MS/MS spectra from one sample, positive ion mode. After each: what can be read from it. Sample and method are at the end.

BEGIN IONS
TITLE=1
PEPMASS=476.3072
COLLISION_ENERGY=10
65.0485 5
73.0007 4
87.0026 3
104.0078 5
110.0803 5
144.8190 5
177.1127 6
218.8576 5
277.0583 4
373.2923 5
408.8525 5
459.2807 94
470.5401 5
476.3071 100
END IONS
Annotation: Losses from the precursor: NH3 to 459.2807.

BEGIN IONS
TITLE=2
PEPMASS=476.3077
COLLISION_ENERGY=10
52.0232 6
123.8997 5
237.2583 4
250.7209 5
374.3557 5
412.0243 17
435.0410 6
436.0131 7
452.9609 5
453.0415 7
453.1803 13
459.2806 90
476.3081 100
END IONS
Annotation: Losses from the precursor: NH3 to 459.2806. Candidate ion formulas, none certain: C30H39FN3O+ (score 0.14, explains 30%).

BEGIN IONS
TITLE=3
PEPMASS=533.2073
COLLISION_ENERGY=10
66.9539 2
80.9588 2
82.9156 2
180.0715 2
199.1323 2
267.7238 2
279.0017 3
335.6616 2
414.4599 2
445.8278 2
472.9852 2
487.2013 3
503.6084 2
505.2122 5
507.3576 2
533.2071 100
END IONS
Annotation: Best ion formula, uncertain: C25H33N4O7S+.

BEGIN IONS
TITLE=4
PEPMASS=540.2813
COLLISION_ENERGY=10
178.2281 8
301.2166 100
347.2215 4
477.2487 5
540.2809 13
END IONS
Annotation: Likely formula C27H38O10 ([M+NH4]+, ion C27H42NO10+). Likely class: Prenol lipids. This scan alone may not settle the call. Estimated probability 0.91.
Peak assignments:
- 540.2809 C27H42NO10+ (precursor)
- 477.2487 C26H37O8+
- 301.2166 C20H29O2+

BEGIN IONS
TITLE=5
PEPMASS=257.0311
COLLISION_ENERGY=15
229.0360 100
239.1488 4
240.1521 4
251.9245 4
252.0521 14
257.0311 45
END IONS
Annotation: Likely inorganic or metal-containing ion. This scan alone may not settle the call. Estimated probability 0.78.

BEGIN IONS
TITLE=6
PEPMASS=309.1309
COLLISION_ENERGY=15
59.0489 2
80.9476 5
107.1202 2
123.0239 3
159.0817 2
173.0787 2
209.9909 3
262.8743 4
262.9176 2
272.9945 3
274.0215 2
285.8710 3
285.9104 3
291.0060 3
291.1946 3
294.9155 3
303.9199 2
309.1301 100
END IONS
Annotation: Small ions: 59.0489 C3H7O+.

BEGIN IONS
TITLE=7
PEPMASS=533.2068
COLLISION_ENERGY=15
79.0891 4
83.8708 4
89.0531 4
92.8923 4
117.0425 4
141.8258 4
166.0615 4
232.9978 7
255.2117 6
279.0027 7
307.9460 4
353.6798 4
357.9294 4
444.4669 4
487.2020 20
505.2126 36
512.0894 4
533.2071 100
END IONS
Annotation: Losses from the precursor: CO to 505.2126, CH2O2 to 487.2020. Candidate ion formulas, none certain: C25H33N4O7S+ (score 0.12, explains 47%).

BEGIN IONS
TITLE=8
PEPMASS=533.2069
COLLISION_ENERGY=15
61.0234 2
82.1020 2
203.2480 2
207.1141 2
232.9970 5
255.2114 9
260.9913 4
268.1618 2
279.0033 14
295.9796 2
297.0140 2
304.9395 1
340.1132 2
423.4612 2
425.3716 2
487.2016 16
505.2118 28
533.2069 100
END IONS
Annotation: Losses from the precursor: CO to 505.2118, CH2O2 to 487.2016.

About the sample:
Organism listed for the study: Homo sapiens
Study: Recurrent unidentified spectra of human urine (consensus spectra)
